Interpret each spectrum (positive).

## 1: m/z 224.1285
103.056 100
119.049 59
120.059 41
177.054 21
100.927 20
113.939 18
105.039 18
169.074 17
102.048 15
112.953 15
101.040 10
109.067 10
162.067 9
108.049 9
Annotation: Ion formula probably C12H18NO3+. Some main peaks are unassigned, so the spectrum may be mixed. Elutes at 2.1 min.

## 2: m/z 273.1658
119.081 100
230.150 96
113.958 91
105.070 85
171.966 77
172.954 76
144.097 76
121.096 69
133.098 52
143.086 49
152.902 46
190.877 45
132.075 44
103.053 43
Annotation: Fragments with one fitting formula: 143.086 C11H11+, 105.070 C8H9+. Formula: undetermined. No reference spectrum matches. Elutes at 2.3 min.

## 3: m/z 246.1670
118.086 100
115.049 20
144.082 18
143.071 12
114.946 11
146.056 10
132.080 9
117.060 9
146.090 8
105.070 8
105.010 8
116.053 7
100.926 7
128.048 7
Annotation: Formula: undetermined. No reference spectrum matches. Elutes at 2.3 min.

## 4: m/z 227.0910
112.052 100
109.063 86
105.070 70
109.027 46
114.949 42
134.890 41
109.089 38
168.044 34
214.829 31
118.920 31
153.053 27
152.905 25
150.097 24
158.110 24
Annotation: Fragments with one fitting formula: 105.070 C8H9+. Formula: undetermined. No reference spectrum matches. Elutes at 2.4 min.

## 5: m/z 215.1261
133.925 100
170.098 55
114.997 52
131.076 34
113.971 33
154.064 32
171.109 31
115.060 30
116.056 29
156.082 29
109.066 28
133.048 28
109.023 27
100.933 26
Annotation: Formula: undetermined. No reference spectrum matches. Elutes at 2.5 min.

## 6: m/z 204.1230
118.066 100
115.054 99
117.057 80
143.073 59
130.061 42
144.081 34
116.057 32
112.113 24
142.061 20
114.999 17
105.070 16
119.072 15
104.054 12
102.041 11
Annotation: Assigned ions: 118.066 C8H8N+, 115.054 C9H7+, 112.113 C7H14N+. Ion formula probably C9H18NO4+. Elutes at 2.6 min.

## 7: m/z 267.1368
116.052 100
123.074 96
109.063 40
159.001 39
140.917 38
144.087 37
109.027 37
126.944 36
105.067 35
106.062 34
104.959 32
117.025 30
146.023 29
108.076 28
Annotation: Formula: undetermined. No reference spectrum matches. Elutes at 2.6 min.

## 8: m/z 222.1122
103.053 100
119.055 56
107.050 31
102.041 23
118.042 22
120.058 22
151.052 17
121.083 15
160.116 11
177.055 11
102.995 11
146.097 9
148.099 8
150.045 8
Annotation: Fragment formulas: 177.055 C10H9O3+, 146.097 C10H12N+, 107.050 C7H7O+, 103.053 C8H7+. Ion formula probably C12H16NO3+. Elutes at 2.7 min.

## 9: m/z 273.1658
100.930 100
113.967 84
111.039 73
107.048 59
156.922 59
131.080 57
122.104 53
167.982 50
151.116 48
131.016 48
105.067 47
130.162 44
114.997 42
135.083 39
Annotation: Formula: undetermined. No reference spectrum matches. Elutes at 2.7 min.

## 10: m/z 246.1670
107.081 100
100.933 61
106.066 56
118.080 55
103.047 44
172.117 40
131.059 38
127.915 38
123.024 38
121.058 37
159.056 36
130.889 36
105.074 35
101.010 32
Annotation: Formula: undetermined. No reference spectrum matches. Elutes at 2.7 min.

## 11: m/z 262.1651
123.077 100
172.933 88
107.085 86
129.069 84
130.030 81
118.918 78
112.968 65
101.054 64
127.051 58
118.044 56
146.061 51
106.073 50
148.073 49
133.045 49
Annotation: Formula: undetermined. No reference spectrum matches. Elutes at 2.9 min.

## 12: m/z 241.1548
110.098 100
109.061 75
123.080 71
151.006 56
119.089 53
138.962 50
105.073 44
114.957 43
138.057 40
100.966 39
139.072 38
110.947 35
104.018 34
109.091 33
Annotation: Likely formula C12H20N2O3 ([M+H]+, ion C12H21N2O3+). Some main peaks are unassigned, so the spectrum may be mixed. Elutes at 2.9 min.

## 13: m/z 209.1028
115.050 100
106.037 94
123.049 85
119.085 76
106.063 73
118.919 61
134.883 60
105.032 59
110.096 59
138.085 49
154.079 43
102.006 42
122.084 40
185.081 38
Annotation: Fragments with one fitting formula: 119.085 C9H11+, 115.050 C4H7N2O2+, 110.096 C7H12N+. Formula: undetermined. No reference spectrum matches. Elutes at 2.9 min.

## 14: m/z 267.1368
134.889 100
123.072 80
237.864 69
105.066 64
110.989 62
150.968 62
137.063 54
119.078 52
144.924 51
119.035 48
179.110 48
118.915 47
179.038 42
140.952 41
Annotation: Formula: undetermined. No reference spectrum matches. Elutes at 3.1 min.

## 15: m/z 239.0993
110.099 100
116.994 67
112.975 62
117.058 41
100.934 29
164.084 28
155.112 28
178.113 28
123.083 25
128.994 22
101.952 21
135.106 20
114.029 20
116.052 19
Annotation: Formula: undetermined. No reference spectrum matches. Elutes at 3.1 min.

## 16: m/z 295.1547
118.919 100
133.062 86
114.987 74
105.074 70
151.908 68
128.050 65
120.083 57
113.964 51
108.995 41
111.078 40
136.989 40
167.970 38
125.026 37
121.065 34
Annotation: Fragments with one fitting formula: 128.050 C9H6N+, 121.065 C8H9O+. Formula: undetermined. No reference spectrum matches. Elutes at 3.1 min.

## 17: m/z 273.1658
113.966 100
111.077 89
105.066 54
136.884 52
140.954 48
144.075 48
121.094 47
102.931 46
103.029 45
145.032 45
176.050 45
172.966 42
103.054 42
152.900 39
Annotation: Fragments with one fitting formula: 103.054 C8H7+. Formula: undetermined. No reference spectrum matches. Elutes at 3.2 min.

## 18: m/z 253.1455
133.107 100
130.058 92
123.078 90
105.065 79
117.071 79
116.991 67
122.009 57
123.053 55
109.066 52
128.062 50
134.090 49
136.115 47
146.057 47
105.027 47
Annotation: Fragments with one fitting formula: 117.071 C9H9+. Formula: undetermined. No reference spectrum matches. Elutes at 3.2 min.

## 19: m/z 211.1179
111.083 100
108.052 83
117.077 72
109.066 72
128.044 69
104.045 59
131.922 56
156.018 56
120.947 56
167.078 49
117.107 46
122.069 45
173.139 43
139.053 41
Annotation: Fragments with one fitting formula: 109.066 C7H9O+. Formula: undetermined. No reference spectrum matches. Elutes at 3.2 min.

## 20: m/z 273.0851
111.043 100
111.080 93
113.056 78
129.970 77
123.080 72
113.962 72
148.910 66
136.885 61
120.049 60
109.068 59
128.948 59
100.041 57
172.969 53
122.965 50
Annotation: Ion formula probably C12H14N2NaO4+. Some main peaks are unassigned, so the spectrum may be mixed. Elutes at 3.3 min.

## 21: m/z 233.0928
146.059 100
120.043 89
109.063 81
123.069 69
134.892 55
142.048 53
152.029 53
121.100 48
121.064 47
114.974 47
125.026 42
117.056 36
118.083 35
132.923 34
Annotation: Formula: undetermined. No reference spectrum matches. Elutes at 3.3 min.

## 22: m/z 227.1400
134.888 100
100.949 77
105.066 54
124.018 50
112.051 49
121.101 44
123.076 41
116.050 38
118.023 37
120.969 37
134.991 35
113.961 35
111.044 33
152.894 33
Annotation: Fragments with one fitting formula: 121.101 C9H13+, 105.066 C3H9N2O2+. Formula: undetermined. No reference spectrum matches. Elutes at 3.3 min.

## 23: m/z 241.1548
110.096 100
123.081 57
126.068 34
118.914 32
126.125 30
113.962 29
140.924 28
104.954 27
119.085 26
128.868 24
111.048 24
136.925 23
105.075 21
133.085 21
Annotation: Ion formula probably C12H21N2O3+. Elutes at 3.4 min.

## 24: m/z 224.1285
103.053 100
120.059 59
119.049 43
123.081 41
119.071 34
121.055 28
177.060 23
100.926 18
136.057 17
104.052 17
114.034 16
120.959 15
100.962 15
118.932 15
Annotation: Fragments: 119.071 C5H11O3+, 119.049 C8H7O+, 103.053 C8H7+. Ion formula probably C12H18NO3+. Elutes at 3.4 min.

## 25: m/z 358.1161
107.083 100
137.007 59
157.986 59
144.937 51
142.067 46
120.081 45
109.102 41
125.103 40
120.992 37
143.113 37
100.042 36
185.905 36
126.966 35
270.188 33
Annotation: Fragments with one fitting formula: 120.081 C8H10N+, 109.102 C8H13+. Formula: undetermined. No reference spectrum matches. Elutes at 3.4 min.

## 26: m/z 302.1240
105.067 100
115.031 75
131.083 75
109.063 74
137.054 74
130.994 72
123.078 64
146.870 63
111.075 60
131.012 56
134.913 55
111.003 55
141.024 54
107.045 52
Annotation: Formula: undetermined. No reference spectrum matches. Elutes at 3.5 min.

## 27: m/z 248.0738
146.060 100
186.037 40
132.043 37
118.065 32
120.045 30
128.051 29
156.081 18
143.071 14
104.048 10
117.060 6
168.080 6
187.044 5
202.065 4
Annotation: Fragments with one fitting formula: 156.081 C11H10N+, 128.051 C9H6N+, 118.065 C8H8N+. Ranked ion formulas (unconfirmed): C13H14NO2S+ 0.68. If right, neutral C13H13NO2S, [M+H]+. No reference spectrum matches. Elutes at 3.5 min.

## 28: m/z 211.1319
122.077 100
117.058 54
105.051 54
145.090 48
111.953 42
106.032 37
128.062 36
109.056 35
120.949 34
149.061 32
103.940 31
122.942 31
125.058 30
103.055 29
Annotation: Formula: undetermined. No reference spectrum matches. Elutes at 3.5 min.

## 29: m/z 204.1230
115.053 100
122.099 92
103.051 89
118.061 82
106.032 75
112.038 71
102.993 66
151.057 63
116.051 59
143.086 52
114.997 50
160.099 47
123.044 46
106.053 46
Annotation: Formula: undetermined. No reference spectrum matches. Elutes at 3.5 min.

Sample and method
Listed for the study as a whole: rat, mouse
Mass spectrometer: 6530 QTOF/MS
Preparation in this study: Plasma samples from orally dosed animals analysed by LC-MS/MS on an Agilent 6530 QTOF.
Material: plasma
Time: 2 h
Study: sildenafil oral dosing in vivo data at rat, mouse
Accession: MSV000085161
